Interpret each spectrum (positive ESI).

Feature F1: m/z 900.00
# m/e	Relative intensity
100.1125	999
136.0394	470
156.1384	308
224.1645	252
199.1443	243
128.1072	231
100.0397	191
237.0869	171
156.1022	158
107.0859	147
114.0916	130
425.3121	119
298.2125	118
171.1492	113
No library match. No formula scored well. Fragments with one fitting formula: 171.1492 C9H19N2O+, 156.1384 C9H18NO+, 156.1022 C8H14NO2+, 128.1072 C7H14NO+, 114.0916 C6H12NO+, 107.0859 C8H11+, 100.1125 C6H14N+, 100.0397 C4H6NO2+. Observed at 11.4 min.

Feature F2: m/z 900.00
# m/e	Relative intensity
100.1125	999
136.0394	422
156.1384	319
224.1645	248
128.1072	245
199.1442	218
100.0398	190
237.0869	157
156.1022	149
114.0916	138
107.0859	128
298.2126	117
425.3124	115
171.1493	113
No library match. No formula scored well. Fragments with one fitting formula: 171.1493 C9H19N2O+, 156.1384 C9H18NO+, 156.1022 C8H14NO2+, 128.1072 C7H14NO+, 114.0916 C6H12NO+, 107.0859 C8H11+, 100.1125 C6H14N+, 100.0398 C4H6NO2+. Observed at 11.4 min.

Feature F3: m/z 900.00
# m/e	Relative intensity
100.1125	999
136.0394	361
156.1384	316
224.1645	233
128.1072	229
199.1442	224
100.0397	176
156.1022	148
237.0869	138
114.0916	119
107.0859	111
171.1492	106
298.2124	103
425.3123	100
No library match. No formula scored well. Fragments with one fitting formula: 171.1492 C9H19N2O+, 156.1384 C9H18NO+, 156.1022 C8H14NO2+, 128.1072 C7H14NO+, 114.0916 C6H12NO+, 107.0859 C8H11+, 100.1125 C6H14N+, 100.0397 C4H6NO2+. Observed at 11.4 min.

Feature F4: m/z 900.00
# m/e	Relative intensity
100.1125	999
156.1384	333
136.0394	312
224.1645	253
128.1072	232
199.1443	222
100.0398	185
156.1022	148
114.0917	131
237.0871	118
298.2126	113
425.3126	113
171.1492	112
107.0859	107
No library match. No formula scored well. Fragments with one fitting formula: 171.1492 C9H19N2O+, 156.1384 C9H18NO+, 156.1022 C8H14NO2+, 128.1072 C7H14NO+, 114.0917 C6H12NO+, 107.0859 C8H11+, 100.1125 C6H14N+, 100.0398 C4H6NO2+. Observed at 11.4 min.

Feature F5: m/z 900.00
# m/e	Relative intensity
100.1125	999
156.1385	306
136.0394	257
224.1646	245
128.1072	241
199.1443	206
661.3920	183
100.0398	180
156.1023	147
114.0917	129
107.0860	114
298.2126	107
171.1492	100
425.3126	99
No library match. No formula scored well. Fragments with one fitting formula: 171.1492 C9H19N2O+, 156.1385 C9H18NO+, 156.1023 C8H14NO2+, 128.1072 C7H14NO+, 114.0917 C6H12NO+, 107.0860 C8H11+, 100.1125 C6H14N+, 100.0398 C4H6NO2+. Observed at 11.4 min.

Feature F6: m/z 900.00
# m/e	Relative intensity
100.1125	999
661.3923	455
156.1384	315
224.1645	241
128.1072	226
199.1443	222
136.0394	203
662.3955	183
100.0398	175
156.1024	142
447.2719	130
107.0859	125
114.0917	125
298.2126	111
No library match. No formula scored well. Fragments with one fitting formula: 156.1384 C9H18NO+, 156.1024 C8H14NO2+, 128.1072 C7H14NO+, 114.0917 C6H12NO+, 107.0859 C8H11+, 100.1125 C6H14N+, 100.0398 C4H6NO2+. Observed at 11.4 min.

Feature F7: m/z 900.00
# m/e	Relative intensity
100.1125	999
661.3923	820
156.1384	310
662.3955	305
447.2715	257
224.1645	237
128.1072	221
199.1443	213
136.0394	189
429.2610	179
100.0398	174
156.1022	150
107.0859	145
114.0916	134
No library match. No formula scored well. Fragments with one fitting formula: 156.1384 C9H18NO+, 156.1022 C8H14NO2+, 128.1072 C7H14NO+, 114.0916 C6H12NO+, 107.0859 C8H11+, 100.1125 C6H14N+, 100.0398 C4H6NO2+. Observed at 11.4 min.

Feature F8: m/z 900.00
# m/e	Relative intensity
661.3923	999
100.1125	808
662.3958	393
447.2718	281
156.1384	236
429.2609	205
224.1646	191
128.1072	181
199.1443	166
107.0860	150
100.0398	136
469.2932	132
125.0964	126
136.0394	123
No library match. No formula scored well. Fragments with one fitting formula: 156.1384 C9H18NO+, 128.1072 C7H14NO+, 125.0964 C8H13O+, 107.0860 C8H11+, 100.1125 C6H14N+, 100.0398 C4H6NO2+. Observed at 11.4 min.

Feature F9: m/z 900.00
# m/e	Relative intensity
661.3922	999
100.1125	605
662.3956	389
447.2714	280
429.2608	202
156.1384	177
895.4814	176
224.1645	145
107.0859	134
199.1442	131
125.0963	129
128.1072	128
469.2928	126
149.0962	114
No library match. No formula scored well. Fragments with one fitting formula: 156.1384 C9H18NO+, 149.0962 C10H13O+, 128.1072 C7H14NO+, 125.0963 C8H13O+, 107.0859 C8H11+, 100.1125 C6H14N+. Observed at 11.4 min.

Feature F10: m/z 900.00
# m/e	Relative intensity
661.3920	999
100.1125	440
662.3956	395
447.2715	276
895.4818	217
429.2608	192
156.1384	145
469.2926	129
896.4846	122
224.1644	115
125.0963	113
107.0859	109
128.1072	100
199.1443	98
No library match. No formula scored well. Fragments with one fitting formula: 156.1384 C9H18NO+, 128.1072 C7H14NO+, 125.0963 C8H13O+, 107.0859 C8H11+, 100.1125 C6H14N+. Observed at 11.4 min.

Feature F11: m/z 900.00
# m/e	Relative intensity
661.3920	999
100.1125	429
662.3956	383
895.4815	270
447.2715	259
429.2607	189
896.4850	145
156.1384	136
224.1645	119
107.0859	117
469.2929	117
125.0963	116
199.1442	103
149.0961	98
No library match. No formula scored well. Fragments with one fitting formula: 156.1384 C9H18NO+, 149.0961 C10H13O+, 125.0963 C8H13O+, 107.0859 C8H11+, 100.1125 C6H14N+. Observed at 11.4 min.

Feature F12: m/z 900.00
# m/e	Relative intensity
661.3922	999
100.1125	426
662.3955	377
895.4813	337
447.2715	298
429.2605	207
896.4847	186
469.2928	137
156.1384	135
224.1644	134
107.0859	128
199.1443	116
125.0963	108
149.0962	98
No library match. No formula scored well. Fragments with one fitting formula: 156.1384 C9H18NO+, 149.0962 C10H13O+, 125.0963 C8H13O+, 107.0859 C8H11+, 100.1125 C6H14N+. Observed at 11.4 min.

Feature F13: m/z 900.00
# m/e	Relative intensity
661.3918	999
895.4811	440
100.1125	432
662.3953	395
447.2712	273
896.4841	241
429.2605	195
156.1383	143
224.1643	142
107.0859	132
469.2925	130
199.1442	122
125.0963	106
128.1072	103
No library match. No formula scored well. Fragments with one fitting formula: 156.1383 C9H18NO+, 128.1072 C7H14NO+, 125.0963 C8H13O+, 107.0859 C8H11+, 100.1125 C6H14N+. Observed at 11.5 min.

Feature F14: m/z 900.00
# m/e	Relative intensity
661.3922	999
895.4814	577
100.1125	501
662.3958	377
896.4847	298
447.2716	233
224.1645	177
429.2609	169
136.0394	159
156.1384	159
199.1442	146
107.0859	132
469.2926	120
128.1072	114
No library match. No formula scored well. Fragments with one fitting formula: 156.1384 C9H18NO+, 128.1072 C7H14NO+, 107.0859 C8H11+, 100.1125 C6H14N+. Observed at 11.5 min.

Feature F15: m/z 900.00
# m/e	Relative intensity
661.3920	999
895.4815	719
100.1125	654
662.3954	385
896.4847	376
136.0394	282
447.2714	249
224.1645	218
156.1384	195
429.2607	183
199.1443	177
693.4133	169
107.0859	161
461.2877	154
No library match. No formula scored well. Fragments with one fitting formula: 156.1384 C9H18NO+, 107.0859 C8H11+, 100.1125 C6H14N+. Observed at 11.5 min.

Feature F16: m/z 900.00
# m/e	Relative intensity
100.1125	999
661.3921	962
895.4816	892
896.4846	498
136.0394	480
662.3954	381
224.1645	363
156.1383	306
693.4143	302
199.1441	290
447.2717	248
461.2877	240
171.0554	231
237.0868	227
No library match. No formula scored well. Fragments with one fitting formula: 156.1383 C9H18NO+, 100.1125 C6H14N+. Observed at 11.5 min.

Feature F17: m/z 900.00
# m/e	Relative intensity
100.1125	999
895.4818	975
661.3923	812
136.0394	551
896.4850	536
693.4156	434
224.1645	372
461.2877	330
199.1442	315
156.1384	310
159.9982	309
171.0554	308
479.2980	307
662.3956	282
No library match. No formula scored well. Fragments with one fitting formula: 156.1384 C9H18NO+, 100.1125 C6H14N+. Observed at 11.5 min.

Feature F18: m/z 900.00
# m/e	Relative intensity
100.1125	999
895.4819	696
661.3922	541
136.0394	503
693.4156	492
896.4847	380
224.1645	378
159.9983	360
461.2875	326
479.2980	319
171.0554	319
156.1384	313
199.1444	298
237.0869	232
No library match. No formula scored well. Fragments with one fitting formula: 156.1384 C9H18NO+, 100.1125 C6H14N+. Observed at 11.5 min.

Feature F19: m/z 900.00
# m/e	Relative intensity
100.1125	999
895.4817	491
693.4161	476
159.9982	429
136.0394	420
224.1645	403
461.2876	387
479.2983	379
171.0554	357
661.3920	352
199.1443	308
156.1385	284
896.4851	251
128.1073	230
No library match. No formula scored well. Fragments with one fitting formula: 156.1385 C9H18NO+, 128.1073 C7H14NO+, 100.1125 C6H14N+. Observed at 11.5 min.

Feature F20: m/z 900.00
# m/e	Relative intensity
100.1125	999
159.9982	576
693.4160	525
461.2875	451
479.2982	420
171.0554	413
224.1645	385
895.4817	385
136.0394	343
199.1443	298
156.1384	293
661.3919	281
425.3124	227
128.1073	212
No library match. No formula scored well. Fragments with one fitting formula: 156.1384 C9H18NO+, 128.1073 C7H14NO+, 100.1125 C6H14N+. Observed at 11.5 min.

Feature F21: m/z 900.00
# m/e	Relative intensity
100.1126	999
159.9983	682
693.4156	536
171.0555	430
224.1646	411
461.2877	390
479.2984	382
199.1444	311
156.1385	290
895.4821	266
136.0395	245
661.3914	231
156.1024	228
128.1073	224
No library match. No formula scored well. Fragments with one fitting formula: 156.1385 C9H18NO+, 156.1024 C8H14NO2+, 128.1073 C7H14NO+, 100.1126 C6H14N+. Observed at 11.5 min.

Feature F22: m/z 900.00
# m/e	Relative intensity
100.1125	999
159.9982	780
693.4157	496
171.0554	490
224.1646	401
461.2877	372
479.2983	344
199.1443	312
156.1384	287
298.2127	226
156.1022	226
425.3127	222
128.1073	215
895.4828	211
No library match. No formula scored well. Fragments with one fitting formula: 156.1384 C9H18NO+, 156.1022 C8H14NO2+, 128.1073 C7H14NO+, 100.1125 C6H14N+. Observed at 11.5 min.

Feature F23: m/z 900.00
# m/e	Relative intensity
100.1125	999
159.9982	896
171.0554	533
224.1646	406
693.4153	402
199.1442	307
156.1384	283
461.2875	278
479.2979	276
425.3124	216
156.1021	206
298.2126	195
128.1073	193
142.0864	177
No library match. No formula scored well. Fragments with one fitting formula: 156.1384 C9H18NO+, 156.1021 C8H14NO2+, 142.0864 C7H12NO2+, 128.1073 C7H14NO+, 100.1125 C6H14N+. Observed at 11.5 min.

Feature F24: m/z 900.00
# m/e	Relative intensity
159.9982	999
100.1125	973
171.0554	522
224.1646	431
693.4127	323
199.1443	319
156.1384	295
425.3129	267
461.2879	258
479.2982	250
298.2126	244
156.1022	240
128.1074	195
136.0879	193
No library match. No formula scored well. Fragments with one fitting formula: 156.1384 C9H18NO+, 156.1022 C8H14NO2+, 128.1074 C7H14NO+, 100.1125 C6H14N+. Observed at 11.5 min.

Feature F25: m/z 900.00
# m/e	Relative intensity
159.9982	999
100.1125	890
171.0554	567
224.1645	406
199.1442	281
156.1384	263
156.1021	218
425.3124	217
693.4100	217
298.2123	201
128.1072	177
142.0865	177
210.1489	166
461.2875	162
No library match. No formula scored well. Fragments with one fitting formula: 156.1384 C9H18NO+, 156.1021 C8H14NO2+, 142.0865 C7H12NO2+, 128.1072 C7H14NO+, 100.1125 C6H14N+. Observed at 11.5 min.

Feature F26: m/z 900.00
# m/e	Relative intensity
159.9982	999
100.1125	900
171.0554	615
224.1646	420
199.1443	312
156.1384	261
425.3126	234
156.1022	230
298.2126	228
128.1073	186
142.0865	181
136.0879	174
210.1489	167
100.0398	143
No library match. No formula scored well. Fragments with one fitting formula: 156.1384 C9H18NO+, 156.1022 C8H14NO2+, 142.0865 C7H12NO2+, 128.1073 C7H14NO+, 100.1125 C6H14N+, 100.0398 C4H6NO2+. Observed at 11.6 min.

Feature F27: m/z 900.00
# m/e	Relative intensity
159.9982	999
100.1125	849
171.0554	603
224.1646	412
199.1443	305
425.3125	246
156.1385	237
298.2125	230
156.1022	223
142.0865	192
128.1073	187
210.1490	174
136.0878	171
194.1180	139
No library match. No formula scored well. Fragments with one fitting formula: 156.1385 C9H18NO+, 156.1022 C8H14NO2+, 142.0865 C7H12NO2+, 128.1073 C7H14NO+, 100.1125 C6H14N+. Observed at 11.6 min.

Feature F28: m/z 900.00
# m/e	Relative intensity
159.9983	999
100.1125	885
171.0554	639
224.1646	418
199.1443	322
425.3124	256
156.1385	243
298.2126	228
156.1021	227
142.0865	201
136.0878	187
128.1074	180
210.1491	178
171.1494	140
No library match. No formula scored well. Fragments with one fitting formula: 171.1494 C9H19N2O+, 156.1385 C9H18NO+, 156.1021 C8H14NO2+, 142.0865 C7H12NO2+, 128.1074 C7H14NO+, 100.1125 C6H14N+. Observed at 11.6 min.

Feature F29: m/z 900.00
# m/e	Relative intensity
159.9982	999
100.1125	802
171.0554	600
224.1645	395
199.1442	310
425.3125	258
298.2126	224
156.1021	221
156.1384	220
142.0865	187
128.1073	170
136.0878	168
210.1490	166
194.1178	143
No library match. No formula scored well. Fragments with one fitting formula: 156.1384 C9H18NO+, 156.1021 C8H14NO2+, 142.0865 C7H12NO2+, 128.1073 C7H14NO+, 100.1125 C6H14N+. Observed at 11.6 min.

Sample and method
Instrument: Q Exactive HF
Preparation in this study: Mixture of known natural product standards analysed on a Q Exactive HF with DDA MS/MS or all-ion fragmentation.
Study design: A mixture of known natural products was analysed to compare data-dependent MS/MS acquisition with all-ion fragmentation on the same instrument. The runs differ only in acquisition mode.
Material: mixture of known natural products
Run type: standard
Method: all ion fragmentation (AIF), Q Exactive HF
Study: DDA MS/MS and AIF of a mixture of known Natural Products.
